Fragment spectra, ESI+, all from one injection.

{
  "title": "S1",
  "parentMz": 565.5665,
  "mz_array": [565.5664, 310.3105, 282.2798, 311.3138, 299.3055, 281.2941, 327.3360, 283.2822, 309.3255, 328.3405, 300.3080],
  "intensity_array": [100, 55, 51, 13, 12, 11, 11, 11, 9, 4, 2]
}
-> Ion formula C36H73N2O2+; adduct and structure open. This scan alone may not settle the call. tR 542 s.

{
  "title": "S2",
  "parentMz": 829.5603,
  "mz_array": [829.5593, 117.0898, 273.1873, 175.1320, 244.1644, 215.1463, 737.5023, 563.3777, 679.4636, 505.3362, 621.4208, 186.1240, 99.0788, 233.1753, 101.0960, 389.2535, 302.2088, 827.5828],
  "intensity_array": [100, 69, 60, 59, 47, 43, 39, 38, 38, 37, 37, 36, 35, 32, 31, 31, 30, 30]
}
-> Small ions: 101.0960 C6H13O+. No confident formula. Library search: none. tR 539 s.

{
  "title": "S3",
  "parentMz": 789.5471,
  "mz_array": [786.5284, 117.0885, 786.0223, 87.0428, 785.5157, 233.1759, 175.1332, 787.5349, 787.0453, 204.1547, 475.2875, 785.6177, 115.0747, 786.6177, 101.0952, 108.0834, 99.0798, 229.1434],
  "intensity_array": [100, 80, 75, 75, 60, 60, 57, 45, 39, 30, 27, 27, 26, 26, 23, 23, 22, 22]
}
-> Small ions: 115.0747 C6H11O2+, 101.0952 C6H13O+, 99.0798 C6H11O+. No confident formula. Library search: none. tR 530 s.

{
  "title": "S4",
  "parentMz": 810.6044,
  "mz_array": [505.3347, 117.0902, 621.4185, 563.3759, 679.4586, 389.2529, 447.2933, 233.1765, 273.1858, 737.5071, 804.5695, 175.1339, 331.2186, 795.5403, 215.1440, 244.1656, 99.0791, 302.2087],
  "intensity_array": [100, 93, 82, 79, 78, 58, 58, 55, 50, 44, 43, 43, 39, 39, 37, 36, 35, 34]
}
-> Small ions: 117.0902 C6H13O2+. No confident formula. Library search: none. tR 528 s.

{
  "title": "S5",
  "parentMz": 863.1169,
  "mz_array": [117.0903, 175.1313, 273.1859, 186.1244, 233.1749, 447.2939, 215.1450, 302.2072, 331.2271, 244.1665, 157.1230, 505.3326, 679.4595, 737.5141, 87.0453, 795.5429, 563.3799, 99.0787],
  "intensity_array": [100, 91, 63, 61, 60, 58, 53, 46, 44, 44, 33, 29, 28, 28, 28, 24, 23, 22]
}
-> Small ions: 117.0903 C6H13O2+. No confident formula. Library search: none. tR 545 s.

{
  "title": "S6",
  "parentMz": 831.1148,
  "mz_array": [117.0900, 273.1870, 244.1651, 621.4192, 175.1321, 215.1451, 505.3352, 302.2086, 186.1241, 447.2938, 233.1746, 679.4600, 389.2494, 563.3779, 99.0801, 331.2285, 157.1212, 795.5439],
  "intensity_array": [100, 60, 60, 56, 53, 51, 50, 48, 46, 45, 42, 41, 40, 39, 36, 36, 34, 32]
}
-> Small ions: 157.1212 C9H17O2+, 117.0900 C6H13O2+, 99.0801 C6H11O+. No confident formula. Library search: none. tR 537 s.

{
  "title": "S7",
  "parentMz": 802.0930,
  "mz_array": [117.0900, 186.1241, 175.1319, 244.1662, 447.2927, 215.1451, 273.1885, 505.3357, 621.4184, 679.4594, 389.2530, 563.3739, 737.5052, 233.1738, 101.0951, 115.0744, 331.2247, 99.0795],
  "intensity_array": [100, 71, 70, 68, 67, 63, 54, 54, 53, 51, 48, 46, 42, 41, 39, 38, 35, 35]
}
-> Small ions: 117.0900 C6H13O2+, 115.0744 C6H11O2+, 101.0951 C6H13O+, 99.0795 C6H11O+. No confident formula. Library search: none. tR 527 s.

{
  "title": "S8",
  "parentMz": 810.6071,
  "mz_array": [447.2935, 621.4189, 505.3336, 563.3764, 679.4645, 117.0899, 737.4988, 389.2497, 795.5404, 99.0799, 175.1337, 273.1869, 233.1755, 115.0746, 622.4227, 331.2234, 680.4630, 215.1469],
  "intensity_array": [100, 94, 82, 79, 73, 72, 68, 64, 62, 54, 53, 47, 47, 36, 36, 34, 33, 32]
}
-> Small ions: 115.0746 C6H11O2+, 99.0799 C6H11O+. No confident formula. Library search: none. tR 527 s.

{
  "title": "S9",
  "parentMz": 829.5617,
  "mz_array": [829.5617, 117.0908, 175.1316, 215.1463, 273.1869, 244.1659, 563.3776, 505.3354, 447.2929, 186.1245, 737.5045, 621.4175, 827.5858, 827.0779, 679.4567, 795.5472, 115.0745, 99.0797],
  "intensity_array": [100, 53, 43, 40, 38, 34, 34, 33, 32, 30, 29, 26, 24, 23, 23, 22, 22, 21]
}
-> Small ions: 117.0908 C6H13O2+, 115.0745 C6H11O2+, 99.0797 C6H11O+. No confident formula. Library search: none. tR 540 s.

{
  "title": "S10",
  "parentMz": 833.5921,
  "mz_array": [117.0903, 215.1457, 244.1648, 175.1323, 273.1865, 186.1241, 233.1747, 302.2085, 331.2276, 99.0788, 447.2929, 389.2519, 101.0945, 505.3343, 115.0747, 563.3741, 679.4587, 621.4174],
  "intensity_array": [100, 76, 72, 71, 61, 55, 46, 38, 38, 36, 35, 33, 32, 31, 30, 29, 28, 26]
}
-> Small ions: 117.0903 C6H13O2+, 115.0747 C6H11O2+. No confident formula. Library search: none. tR 536 s.

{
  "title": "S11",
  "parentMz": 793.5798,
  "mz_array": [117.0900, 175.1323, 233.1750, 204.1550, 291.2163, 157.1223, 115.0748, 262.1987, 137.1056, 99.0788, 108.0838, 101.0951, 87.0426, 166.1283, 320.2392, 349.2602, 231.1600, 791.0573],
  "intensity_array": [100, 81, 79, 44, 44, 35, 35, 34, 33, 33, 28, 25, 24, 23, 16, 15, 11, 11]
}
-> Small ions: 117.0900 C6H13O2+, 115.0748 C6H11O2+, 101.0951 C6H13O+. No confident formula. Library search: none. tR 526 s.

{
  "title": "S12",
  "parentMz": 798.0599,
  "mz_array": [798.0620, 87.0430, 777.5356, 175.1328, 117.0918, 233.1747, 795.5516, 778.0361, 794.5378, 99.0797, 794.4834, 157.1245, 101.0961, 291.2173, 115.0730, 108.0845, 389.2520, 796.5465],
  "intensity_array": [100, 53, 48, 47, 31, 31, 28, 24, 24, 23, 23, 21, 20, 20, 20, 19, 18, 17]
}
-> Small ions: 99.0797 C6H11O+, 87.0430 C4H7O2+. No confident formula. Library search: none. tR 531 s.

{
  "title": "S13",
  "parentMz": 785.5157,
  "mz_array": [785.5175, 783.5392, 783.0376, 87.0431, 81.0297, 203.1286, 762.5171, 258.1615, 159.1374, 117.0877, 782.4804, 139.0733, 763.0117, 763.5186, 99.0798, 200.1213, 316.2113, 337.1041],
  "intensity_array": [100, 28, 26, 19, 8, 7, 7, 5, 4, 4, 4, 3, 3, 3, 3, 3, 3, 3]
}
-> Small ions: 159.1374 C9H19O2+, 99.0798 C6H11O+, 87.0431 C4H7O2+. No confident formula. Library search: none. tR 532 s.

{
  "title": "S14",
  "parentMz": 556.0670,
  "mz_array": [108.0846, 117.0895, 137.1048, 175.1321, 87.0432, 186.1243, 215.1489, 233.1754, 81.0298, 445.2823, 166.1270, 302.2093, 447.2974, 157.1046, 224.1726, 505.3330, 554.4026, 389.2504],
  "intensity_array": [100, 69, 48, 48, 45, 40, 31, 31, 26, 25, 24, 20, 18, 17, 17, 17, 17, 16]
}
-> Small ions: 87.0432 C4H7O2+. No confident formula. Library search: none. tR 539 s.

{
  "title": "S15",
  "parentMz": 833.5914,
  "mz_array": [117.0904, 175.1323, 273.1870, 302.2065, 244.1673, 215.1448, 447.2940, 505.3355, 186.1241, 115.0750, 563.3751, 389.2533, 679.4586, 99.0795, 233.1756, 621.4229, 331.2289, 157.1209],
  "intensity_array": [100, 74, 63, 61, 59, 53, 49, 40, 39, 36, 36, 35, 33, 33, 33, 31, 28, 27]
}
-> Small ions: 117.0904 C6H13O2+, 115.0750 C6H11O2+, 99.0795 C6H11O+. No confident formula. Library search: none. tR 535 s.

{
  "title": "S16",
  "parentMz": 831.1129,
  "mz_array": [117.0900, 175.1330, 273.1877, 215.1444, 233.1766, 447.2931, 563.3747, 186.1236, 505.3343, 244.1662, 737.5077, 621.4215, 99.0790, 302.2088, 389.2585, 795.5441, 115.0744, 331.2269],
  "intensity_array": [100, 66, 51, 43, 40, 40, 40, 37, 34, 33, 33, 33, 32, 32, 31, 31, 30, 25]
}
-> Small ions: 117.0900 C6H13O2+, 115.0744 C6H11O2+. No confident formula. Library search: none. tR 536 s.

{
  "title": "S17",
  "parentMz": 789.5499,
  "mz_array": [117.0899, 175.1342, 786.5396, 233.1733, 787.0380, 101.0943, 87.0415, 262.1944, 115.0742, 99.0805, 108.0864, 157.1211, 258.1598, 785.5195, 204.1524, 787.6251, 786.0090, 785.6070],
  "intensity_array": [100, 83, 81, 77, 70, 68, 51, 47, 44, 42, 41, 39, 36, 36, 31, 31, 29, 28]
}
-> Small ions: 157.1211 C9H17O2+, 117.0899 C6H13O2+. No confident formula. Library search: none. tR 529 s.

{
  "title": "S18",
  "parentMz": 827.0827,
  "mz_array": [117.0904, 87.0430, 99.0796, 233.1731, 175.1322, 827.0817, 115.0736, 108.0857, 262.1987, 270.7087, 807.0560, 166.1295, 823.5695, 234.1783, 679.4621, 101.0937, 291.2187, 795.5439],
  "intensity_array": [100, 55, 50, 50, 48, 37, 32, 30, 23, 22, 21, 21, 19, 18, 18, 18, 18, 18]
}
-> Small ions: 117.0904 C6H13O2+, 99.0796 C6H11O+, 87.0430 C4H7O2+. No confident formula. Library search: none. tR 540 s.

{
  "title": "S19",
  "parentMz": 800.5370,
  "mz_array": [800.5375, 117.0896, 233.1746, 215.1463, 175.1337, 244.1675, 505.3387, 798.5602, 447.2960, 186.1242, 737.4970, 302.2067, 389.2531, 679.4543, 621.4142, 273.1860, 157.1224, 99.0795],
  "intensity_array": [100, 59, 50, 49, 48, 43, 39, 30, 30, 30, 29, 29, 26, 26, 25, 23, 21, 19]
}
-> Small ions: 99.0795 C6H11O+. No confident formula. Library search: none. tR 529 s.

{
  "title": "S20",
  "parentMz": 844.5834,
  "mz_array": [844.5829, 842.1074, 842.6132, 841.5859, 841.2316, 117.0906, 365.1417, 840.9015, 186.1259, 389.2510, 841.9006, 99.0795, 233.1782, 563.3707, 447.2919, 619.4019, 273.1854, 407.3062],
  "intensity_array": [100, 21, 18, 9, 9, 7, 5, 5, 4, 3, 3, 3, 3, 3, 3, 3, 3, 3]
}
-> Small ions: 117.0906 C6H13O2+, 99.0795 C6H11O+. No confident formula. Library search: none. tR 532 s.

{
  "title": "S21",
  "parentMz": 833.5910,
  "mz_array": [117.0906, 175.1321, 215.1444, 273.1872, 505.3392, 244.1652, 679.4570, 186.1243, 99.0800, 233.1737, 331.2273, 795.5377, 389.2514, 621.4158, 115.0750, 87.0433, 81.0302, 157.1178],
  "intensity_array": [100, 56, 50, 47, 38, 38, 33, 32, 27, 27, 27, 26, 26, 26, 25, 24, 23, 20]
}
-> Small ions: 117.0906 C6H13O2+, 115.0750 C6H11O2+, 99.0800 C6H11O+, 87.0433 C4H7O2+. No confident formula. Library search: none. tR 535 s.

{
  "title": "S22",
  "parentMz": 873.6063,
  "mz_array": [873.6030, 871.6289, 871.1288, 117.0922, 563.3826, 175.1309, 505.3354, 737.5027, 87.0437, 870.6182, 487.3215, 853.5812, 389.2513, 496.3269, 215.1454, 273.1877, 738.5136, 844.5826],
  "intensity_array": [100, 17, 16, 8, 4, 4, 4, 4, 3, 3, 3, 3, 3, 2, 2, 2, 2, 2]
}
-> Small ions: 87.0437 C4H7O2+. No confident formula. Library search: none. tR 544 s.

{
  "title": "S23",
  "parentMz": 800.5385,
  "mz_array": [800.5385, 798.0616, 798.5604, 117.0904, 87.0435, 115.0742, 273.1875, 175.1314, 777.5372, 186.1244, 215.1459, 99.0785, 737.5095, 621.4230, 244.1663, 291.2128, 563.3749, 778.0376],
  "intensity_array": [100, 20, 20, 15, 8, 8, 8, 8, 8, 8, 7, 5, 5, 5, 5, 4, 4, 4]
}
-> Small ions: 117.0904 C6H13O2+, 87.0435 C4H7O2+. No confident formula. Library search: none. tR 532 s.

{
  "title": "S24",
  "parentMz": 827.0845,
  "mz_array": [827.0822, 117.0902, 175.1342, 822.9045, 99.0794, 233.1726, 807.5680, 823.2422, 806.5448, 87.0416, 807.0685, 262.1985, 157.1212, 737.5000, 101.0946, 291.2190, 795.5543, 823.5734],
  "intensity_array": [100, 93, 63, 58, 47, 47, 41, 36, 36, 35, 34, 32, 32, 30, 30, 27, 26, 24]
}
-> Small ions: 157.1212 C9H17O2+, 117.0902 C6H13O2+. No confident formula. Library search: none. tR 543 s.

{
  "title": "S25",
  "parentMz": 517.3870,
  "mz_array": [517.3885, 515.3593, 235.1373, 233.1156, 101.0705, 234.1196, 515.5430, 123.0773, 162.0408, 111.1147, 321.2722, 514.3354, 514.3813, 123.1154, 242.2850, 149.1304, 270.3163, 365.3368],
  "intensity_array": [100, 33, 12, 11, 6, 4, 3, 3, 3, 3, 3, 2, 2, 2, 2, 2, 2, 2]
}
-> Small ions: 123.1154 C9H15+, 101.0705 C4H9N2O+. No confident formula. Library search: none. tR 527 s.

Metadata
Species: Homo sapiens
MS platform: maXis
Preparation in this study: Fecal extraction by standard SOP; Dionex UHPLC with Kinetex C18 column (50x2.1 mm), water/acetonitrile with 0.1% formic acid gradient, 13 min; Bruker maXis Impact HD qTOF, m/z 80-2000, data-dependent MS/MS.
Material: feces
Dataset: Danone fermentation study
